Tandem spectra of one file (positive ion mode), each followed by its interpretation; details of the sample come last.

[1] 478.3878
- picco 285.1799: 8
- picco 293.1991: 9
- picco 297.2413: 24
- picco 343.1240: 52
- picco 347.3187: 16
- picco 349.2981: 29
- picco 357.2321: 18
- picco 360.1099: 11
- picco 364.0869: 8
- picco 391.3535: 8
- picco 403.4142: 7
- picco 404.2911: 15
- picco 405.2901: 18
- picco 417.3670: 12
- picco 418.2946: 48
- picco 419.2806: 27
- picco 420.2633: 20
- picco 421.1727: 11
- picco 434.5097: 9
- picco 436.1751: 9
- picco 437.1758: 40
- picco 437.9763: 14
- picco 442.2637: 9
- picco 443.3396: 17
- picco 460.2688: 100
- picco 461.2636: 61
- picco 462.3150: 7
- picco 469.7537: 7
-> Ion formula probably C29H52NO4+. A better scan would help confirm this. Some main peaks are unassigned, so the spectrum may be mixed. RT = 1773 s

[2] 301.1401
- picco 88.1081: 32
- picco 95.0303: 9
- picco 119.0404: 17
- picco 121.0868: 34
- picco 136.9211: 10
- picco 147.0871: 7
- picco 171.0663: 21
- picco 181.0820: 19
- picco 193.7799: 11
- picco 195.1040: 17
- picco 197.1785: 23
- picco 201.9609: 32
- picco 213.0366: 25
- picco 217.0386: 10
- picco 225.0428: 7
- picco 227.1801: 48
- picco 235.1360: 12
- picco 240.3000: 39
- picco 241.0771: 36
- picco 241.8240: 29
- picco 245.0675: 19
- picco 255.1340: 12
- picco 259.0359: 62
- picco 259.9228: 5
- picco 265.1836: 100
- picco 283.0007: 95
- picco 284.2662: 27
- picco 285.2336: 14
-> Ion formula probably C16H22NaO4+. A better scan would help confirm this. Some main peaks are unassigned, so the spectrum may be mixed. RT = 1776 s

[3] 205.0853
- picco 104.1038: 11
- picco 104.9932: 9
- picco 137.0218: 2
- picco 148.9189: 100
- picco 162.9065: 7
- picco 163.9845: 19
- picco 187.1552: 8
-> Composition C12H13O3+; not identified further. A better scan would help confirm this. Some main peaks are unassigned, so the spectrum may be mixed. RT = 1789 s

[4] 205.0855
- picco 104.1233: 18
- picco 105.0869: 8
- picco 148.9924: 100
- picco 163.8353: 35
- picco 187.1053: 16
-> Ion formula probably C12H13O3+. Some main peaks are unassigned, so the spectrum may be mixed. RT = 1814 s

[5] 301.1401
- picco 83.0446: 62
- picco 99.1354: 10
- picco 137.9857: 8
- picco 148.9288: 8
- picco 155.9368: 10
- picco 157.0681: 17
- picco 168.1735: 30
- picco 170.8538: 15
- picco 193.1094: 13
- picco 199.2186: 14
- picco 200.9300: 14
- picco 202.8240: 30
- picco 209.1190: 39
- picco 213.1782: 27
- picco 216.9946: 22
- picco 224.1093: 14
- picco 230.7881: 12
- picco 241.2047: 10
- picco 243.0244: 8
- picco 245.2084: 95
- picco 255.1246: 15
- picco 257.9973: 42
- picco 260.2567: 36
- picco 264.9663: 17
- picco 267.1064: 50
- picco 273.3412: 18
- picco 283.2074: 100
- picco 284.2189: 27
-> Ion formula probably C16H22NaO4+. A better scan would help confirm this. RT = 1826 s

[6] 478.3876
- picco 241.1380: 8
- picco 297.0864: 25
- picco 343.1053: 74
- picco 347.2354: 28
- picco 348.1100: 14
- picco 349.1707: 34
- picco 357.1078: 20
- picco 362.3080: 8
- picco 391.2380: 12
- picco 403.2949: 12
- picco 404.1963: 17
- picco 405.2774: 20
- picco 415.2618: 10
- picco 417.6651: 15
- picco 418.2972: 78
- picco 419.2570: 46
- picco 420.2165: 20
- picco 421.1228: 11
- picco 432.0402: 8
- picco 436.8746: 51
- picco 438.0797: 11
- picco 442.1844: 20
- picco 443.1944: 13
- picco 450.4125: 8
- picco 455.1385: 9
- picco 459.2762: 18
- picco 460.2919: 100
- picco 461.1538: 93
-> Ion formula probably C29H52NO4+. A better scan would help confirm this. Some main peaks are unassigned, so the spectrum may be mixed. RT = 1836 s

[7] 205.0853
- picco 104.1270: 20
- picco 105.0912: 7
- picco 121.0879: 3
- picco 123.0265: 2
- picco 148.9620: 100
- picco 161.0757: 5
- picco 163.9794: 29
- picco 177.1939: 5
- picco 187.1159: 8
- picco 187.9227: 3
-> Ion formula probably C12H13O3+. A better scan would help confirm this. Some main peaks are unassigned, so the spectrum may be mixed. RT = 1852 s

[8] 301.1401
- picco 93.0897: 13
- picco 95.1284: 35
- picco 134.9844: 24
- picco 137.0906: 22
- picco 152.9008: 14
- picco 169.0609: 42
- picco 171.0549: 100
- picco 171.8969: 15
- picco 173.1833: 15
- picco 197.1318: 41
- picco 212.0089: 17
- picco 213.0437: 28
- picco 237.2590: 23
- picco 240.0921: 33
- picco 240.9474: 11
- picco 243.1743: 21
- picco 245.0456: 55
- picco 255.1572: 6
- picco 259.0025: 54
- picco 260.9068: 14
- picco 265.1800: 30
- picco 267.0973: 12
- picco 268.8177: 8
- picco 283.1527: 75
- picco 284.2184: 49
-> Ion formula probably C16H22NaO4+. A better scan would help confirm this. Some main peaks are unassigned, so the spectrum may be mixed. RT = 1864 s

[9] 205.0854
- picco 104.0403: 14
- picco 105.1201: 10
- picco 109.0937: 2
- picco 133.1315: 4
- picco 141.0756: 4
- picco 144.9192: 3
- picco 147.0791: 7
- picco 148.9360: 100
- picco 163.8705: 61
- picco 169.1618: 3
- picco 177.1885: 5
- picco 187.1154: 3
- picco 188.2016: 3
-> Ion formula probably C12H13O3+. A better scan would help confirm this. Some main peaks are unassigned, so the spectrum may be mixed. RT = 1877 s

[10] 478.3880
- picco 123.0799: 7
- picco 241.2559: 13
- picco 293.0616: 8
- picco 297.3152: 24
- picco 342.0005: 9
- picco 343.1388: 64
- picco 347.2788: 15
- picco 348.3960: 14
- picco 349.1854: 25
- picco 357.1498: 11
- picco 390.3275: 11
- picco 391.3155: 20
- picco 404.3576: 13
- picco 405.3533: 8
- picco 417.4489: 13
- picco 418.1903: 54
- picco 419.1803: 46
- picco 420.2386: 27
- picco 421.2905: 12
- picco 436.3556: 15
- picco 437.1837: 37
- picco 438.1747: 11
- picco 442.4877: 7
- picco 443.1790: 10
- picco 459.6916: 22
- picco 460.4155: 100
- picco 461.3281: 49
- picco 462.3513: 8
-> Ion formula probably C29H52NO4+. A better scan would help confirm this. Some main peaks are unassigned, so the spectrum may be mixed. RT = 1886 s

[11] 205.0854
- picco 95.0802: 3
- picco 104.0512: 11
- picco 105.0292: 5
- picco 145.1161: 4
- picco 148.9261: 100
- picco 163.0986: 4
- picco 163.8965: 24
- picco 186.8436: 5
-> Composition C12H13O3+; not identified further. A better scan would help confirm this. Some main peaks are unassigned, so the spectrum may be mixed. RT = 1903 s

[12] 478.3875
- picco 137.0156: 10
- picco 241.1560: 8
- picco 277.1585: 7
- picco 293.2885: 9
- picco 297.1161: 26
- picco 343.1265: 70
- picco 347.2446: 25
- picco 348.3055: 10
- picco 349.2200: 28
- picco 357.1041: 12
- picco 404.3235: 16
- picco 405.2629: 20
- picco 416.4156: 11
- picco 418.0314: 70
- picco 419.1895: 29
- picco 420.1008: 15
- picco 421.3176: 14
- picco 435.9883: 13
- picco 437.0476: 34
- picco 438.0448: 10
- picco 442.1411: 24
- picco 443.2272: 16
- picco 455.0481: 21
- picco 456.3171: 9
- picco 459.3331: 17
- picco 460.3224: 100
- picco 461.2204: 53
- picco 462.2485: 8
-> Ion formula probably C29H52NO4+. A better scan would help confirm this. Some main peaks are unassigned, so the spectrum may be mixed. RT = 1912 s

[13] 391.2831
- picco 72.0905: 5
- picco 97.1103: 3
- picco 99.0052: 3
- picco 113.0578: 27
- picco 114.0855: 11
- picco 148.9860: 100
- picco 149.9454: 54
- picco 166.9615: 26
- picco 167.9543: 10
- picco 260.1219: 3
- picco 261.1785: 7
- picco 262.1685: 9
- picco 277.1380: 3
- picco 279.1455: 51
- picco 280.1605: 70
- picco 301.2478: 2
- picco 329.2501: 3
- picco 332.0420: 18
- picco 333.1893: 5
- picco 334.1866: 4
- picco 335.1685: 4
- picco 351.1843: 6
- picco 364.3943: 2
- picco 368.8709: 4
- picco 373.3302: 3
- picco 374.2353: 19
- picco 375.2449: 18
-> Ion formula probably C24H39O4+. A better scan would help confirm this. Some main peaks are unassigned, so the spectrum may be mixed. RT = 1919 s

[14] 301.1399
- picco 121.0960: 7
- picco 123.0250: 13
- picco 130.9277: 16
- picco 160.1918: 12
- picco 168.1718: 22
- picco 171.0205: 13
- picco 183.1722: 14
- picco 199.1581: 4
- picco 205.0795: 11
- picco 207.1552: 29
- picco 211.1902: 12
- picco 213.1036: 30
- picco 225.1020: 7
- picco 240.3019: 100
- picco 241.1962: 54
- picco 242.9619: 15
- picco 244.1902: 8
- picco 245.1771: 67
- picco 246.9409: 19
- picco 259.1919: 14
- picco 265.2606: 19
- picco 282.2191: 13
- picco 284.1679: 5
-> Ion formula probably C16H22NaO4+. A better scan would help confirm this. Some main peaks are unassigned, so the spectrum may be mixed. RT = 1927 s

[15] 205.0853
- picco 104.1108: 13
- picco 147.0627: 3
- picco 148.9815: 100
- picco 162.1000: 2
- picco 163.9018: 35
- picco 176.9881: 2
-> Ion formula probably C12H13O3+. A better scan would help confirm this. Some main peaks are unassigned, so the spectrum may be mixed. RT = 1928 s

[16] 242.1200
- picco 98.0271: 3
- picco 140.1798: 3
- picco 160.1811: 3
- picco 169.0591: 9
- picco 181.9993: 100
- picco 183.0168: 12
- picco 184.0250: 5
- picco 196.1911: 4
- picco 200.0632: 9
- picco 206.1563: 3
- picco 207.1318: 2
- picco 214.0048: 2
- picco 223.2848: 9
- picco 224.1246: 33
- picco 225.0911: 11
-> Ion formula probably C12H20NO2S+. A better scan would help confirm this. Some main peaks are unassigned, so the spectrum may be mixed. RT = 1935 s

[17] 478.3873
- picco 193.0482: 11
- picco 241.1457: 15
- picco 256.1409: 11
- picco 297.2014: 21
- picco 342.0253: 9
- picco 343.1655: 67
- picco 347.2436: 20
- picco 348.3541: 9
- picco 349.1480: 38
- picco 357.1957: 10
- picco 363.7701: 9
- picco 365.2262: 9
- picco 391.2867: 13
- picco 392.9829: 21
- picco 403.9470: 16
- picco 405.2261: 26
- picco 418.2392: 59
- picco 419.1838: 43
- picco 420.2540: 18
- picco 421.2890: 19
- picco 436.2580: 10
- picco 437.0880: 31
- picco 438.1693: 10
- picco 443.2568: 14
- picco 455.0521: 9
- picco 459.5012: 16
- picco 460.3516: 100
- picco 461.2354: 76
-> Ion formula probably C29H52NO4+. A better scan would help confirm this. Some main peaks are unassigned, so the spectrum may be mixed. RT = 1937 s

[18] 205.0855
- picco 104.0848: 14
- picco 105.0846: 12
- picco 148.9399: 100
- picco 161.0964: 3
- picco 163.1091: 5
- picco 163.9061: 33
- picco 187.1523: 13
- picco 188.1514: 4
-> Ion formula probably C12H13O3+. May be an in-source fragment. Some main peaks are unassigned, so the spectrum may be mixed. RT = 1953 s

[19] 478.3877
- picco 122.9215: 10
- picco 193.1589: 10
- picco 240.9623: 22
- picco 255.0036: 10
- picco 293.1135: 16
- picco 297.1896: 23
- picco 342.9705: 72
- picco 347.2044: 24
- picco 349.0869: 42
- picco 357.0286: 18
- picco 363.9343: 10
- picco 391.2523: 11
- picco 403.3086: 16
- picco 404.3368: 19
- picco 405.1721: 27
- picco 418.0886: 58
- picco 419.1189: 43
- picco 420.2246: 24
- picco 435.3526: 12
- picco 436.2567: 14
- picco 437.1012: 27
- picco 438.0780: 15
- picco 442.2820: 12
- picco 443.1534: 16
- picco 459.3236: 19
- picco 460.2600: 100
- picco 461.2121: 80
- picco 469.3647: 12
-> Ion formula probably C29H52NO4+. A better scan would help confirm this. Some main peaks are unassigned, so the spectrum may be mixed. RT = 1963 s

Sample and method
Acquired on: LTQ Velos ETD
Method: LC-MS/MS lipidomics, positive mode
Run type: blank
Title: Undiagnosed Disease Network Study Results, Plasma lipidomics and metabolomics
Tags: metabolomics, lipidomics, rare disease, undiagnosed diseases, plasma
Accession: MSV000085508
